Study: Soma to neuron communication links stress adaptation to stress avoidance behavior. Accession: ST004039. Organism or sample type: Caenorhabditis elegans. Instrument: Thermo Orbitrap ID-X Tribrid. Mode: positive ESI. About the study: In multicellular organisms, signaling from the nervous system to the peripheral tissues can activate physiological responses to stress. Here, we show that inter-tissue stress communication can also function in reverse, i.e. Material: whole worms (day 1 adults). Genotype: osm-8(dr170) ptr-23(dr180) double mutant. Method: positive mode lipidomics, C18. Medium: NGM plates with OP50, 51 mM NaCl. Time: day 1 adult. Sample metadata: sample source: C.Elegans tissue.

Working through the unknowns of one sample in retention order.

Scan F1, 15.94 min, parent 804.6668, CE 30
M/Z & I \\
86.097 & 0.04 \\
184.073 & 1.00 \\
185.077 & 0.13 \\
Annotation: Tentative composition C45H92N2O7P+. The selected precursor is its M+1 isotope peak. (p = 0.70)

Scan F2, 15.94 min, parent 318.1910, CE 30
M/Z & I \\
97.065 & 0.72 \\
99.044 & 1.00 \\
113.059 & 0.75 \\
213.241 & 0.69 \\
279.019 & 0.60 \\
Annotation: Tentative composition C15H28NO6+. (p = 0.64).
Peak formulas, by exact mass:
  m/z 97.065 C6H9O+
  m/z 99.044 C5H7O2+
  m/z 113.059 C6H9O2+

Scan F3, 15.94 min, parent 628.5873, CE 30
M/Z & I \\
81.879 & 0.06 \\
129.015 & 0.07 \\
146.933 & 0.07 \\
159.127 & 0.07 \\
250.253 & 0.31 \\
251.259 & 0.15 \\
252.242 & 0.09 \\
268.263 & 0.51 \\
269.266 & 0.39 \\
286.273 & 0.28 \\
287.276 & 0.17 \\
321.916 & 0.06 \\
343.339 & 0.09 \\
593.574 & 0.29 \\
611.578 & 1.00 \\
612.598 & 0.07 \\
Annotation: Tentative composition C38H78NO5+. Some main peaks are unassigned, so the spectrum may be mixed.
